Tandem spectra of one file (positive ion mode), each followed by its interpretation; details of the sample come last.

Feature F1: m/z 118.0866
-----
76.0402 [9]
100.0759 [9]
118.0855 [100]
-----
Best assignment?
Ion formula probably C5H12NO2+. This scan alone may not settle the call. Confidence 0.81. tR 5.6 min.
Peaks:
76.0402 C2H6NO2+ (loss of C3H6)
100.0759 C5H10NO+ (loss of H2O)
118.0855 C5H12NO2+ (precursor)

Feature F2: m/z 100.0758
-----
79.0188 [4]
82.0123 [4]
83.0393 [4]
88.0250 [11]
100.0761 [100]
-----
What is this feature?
Ion formula probably C5H10NO+. tR 5.8 min.

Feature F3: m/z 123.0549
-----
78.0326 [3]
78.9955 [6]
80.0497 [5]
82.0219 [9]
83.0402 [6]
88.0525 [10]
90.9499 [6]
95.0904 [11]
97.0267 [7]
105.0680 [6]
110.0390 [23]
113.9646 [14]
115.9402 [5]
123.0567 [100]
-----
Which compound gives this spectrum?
Mass differences fit HNCO to 80.0497, CH3NO to 78.0326. By mass alone: 80.0497 C5H6N+. tR 6.1 min.

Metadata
Instrument: maXis 4G
Study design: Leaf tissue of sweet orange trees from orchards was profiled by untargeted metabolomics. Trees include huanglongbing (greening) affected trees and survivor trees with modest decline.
Run type: blank
Method: maXis 4G LC-MS
Study: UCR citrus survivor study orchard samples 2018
